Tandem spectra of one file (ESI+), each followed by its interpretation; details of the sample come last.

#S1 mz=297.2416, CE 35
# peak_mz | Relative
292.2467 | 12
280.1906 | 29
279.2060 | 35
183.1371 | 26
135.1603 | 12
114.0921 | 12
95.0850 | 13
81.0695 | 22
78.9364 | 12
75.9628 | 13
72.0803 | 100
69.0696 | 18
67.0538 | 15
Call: Best ion formula, uncertain: C18H33O3+. A better scan would help confirm this. Some main peaks are unassigned, so the spectrum may be mixed. The spectrum may be mixed. tR 3.7 min.

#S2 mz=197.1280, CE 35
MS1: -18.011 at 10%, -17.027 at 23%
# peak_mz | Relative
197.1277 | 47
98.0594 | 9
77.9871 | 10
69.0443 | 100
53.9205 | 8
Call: Ion C10H17N2O2+, likely [M+H]+ of C10H16N2O2; structure open. Estimated probability 0.74. tR 3.8 min.
Peak assignments: 69.0443 C3H5N2+; 98.0594 C5H8NO+; 197.1277 precursor

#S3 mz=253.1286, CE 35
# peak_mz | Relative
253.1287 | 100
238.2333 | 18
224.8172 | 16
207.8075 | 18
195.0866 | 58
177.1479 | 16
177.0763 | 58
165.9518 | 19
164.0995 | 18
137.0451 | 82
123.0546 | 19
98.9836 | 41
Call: Ranked ion formulas (unconfirmed): C11H17N4O3+ (47% of fragment height). tR 3.8 min.

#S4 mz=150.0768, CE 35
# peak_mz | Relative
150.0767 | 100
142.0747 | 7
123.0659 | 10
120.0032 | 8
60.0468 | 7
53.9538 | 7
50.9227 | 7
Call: Ion C6H8N5+, likely [M+H]+ of C6H7N5; structure open. tR 3.8 min.

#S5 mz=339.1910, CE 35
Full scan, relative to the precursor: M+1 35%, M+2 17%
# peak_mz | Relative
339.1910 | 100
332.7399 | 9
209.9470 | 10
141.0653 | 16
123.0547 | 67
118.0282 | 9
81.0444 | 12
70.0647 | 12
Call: Ranked ion formulas (unconfirmed): C17H27N2O5+ (78% of fragment height). tR 3.9 min.

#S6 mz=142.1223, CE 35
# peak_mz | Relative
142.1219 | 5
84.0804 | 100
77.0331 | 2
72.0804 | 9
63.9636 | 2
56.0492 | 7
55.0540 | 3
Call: Tentatively Pelletierine, CC(=O)CC1CCCCN1 (C8H15NO, [M+H]+). Estimated probability 0.69. tR 3.9 min.
Chance of each structure for C8H15NO [M+H]+: 0.69 Pelletierine, CC(=O)CC1CCCCN1; 0.31 other
Peak assignments: 56.0492 C3H6N+; 72.0804 C4H10N+; 84.0804 C5H10N+; 142.1219 precursor

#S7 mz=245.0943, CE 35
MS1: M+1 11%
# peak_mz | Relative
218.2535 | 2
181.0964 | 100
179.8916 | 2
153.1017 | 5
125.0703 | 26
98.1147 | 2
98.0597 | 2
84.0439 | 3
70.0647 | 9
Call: [M+H]+ of C10H16N2O3S; a weak lead is Cyclo(L-Pro-OMet), C[S+]([O-])CCC1NC(=O)C2CCCN2C1=O or something close to it. Class: Carboxylic acids and derivatives. Estimated probability 0.61. tR 3.9 min.
Chance of each structure for C10H16N2O3S [M+H]+: 0.61 Cyclo(L-Pro-OMet), C[S+]([O-])CCC1NC(=O)C2CCCN2C1=O; 0.39 other
Peak assignments: 70.0647 C4H8N+; 125.0703 C6H9N2O+; 153.1017 C8H13N2O+; 181.0964 C9H13N2O2+

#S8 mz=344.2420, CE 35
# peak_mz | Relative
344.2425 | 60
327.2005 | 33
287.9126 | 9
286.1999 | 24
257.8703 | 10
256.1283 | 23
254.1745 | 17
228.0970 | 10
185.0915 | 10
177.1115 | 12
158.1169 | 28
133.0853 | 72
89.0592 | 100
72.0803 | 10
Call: Best ion formula, uncertain: C18H34NO5+. The call may need more than this one scan. Estimated probability 0.83. The spectrum may be mixed. tR 3.9 min.
Peak assignments: 72.0803 C4H10N+; 158.1169 C8H16NO2+; 254.1745 C14H24NO3+; 256.1283 C13H20O5+•; 286.1999 C15H28NO4+; 344.2425 precursor

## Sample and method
Species: Homo sapiens
Mass spectrometer: Obitrap ID-X Tribrid
Clinical group: deceased body donor
Method: HILIC, positive ESI, metabolomics
Time: 872 days post-mortem
Decomposition stage: Skeletonised
Material: tibial bone
Dataset: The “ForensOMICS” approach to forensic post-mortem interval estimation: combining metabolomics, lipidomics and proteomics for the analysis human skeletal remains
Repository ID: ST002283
